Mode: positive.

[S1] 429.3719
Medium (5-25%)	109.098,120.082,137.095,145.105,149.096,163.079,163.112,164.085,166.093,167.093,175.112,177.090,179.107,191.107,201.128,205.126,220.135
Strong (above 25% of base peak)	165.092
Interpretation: Candidate ion formulas, none certain: C29H49O2+ (44% of fragment height). Under C29H49O2+: main product ions: 201.128 C14H17O+, 191.107 C12H15O2+, 179.107 C11H15O2+, 175.112 C12H15O+, 165.092 C10H13O2+, 163.112 C11H15O+, 149.096 C10H13O+. Eluted at 393 s.

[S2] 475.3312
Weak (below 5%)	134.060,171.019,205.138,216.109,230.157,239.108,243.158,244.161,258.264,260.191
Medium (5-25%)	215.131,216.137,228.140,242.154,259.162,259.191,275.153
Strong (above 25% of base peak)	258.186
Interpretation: Ion formula probably C31H43N2O2+. This scan alone may not settle the call. (p = 0.72). Eluted at 404 s.
Fragment ions: 228.140 C15H18NO+ | 242.154 C16H20NO+ | 258.186 C17H24NO+ | 275.153 C19H19N2+

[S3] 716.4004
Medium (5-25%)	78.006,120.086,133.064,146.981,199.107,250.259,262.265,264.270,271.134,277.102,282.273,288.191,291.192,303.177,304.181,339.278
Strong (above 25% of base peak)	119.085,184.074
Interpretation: By mass alone: 119.085 C9H11+. Eluted at 413 s.

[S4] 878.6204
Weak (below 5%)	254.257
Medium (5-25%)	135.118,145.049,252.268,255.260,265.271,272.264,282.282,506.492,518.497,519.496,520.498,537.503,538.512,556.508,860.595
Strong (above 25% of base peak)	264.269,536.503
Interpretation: A weak lead: Hex2Cer 34:1;O3, C46H87NO14, [M+H]+. (p = 0.82). Eluted at 418 s.
Fragment ions: 135.118 C10H15+ | 145.049 C6H9O4+ | 252.268 C17H34N+ | 264.269 C18H34N+ | 506.492 C33H64NO2+ | 518.497 C34H64NO2+ | 536.503 C34H66NO3+

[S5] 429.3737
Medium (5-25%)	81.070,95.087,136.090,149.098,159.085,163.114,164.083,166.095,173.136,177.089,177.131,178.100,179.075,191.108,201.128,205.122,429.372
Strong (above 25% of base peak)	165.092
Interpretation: Ion formula probably C29H49O2+. (p = 0.81). Eluted at 420 s.
Fragment ions: 81.070 C6H9+ | 95.087 C7H11+ | 164.083 C10H12O2+• | 165.092 C10H13O2+ | 178.100 C11H14O2+• | 191.108 C12H15O2+ | 201.128 C14H17O+ | 205.122 C13H17O2+ | 429.372 precursor

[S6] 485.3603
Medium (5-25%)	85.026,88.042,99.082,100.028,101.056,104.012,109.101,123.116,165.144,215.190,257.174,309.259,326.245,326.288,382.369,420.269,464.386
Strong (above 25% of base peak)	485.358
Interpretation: Ion formula probably C29H50NaO4+. Another ion of the same compound would help confirm this. Eluted at 421 s.

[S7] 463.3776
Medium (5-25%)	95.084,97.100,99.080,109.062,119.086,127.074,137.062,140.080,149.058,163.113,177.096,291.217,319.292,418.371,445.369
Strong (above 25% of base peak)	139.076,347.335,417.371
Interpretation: Ion formula probably C29H51O4+. This scan alone may not settle the call. Eluted at 421 s.

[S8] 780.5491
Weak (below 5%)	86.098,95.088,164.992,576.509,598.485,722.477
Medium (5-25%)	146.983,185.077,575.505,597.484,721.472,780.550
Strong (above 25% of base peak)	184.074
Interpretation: Ion formula probably C42H80NNaO8P+. Class: Glycerophospholipids. (p = 0.62). Eluted at 425 s.
Fragment ions: 86.098 C5H12N+ | 780.550 precursor

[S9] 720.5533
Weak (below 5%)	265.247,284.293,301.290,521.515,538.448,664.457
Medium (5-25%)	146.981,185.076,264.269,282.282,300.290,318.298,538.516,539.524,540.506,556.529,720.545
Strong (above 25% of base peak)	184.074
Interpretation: Likely the lipid PC 31:0 (C39H78NO8P, [M+H]+). (p = 0.88). Eluted at 429 s.
Fragment ions: 184.074 C5H15NO4P+ | 264.269 C18H34N+ | 300.290 C18H38NO2+ | 538.448 C32H60NO5+ | 556.529 C34H70NO4+

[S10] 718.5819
Weak (below 5%)	177.115,270.283,521.507,540.533,607.880
Medium (5-25%)	123.119,185.077,252.270,264.269,282.280,284.295,300.293,318.300,520.505,538.519,539.518,556.530
Strong (above 25% of base peak)	184.075
Interpretation: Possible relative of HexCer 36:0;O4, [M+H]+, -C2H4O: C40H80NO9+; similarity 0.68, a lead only. Precursor loses C6H12O6 to 538.519. Eluted at 430 s.

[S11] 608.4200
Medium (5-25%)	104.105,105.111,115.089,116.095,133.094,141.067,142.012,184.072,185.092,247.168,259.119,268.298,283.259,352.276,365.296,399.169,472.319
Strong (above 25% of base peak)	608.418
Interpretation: Ion formula probably C36H60NNaO3P+. Another ion of the same compound would help confirm this. Eluted at 433 s.

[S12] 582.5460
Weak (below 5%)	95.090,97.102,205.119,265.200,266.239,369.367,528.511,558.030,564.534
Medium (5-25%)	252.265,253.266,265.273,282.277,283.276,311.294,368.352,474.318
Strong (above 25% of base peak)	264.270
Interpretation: A weak lead: Cer 36:1;O3, C36H71NO4, [M+H]+. (p = 0.59). Eluted at 437 s.
Fragment ions: 264.270 C18H34N+ | 311.294 C20H39O2+ | 368.352 C23H46NO2+ | 564.534 C36H70NO3+

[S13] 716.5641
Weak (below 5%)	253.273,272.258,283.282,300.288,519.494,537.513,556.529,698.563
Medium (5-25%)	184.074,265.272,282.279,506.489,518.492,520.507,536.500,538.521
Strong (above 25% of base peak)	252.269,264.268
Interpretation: A weak lead: HexCer 34:1;O3, C40H77NO9, [M+H]+. (p = 0.69). Eluted at 438 s.
Fragment ions: 184.074 C9H12O4+• | 252.269 C17H34N+ | 264.268 C18H34N+ | 272.258 C16H34NO2+ | 282.279 C18H36NO+ | 518.492 C34H64NO2+ | 520.507 C34H66NO2+ | 538.521 C34H68NO3+ | 698.563 C40H76NO8+

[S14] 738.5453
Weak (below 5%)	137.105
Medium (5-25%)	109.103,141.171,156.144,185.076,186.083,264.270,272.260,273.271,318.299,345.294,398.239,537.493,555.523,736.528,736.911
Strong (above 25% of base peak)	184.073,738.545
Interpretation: A weak lead: PC O-34:5, C42H76NO7P, [M+H]+. This scan alone may not settle the call. (p = 0.68). Eluted at 439 s.
Fragment ions: 184.073 C5H15NO4P+ | 264.270 C18H34N+ | 272.260 C16H34NO2+ | 318.299 C18H40NO3+ | 537.493 C37H63NO+• | 738.545 precursor

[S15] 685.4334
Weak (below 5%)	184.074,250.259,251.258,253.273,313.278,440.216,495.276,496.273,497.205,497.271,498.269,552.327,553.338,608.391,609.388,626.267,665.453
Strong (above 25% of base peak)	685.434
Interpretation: No confident match or formula. Eluted at 441 s.

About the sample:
Organism or sample type: Mus musculus
Instrument: impact
Genotype: ApoE knockout
Material: feces
Project: ApoE-Knockout Mice Hypoxia Antibiotics
Accession: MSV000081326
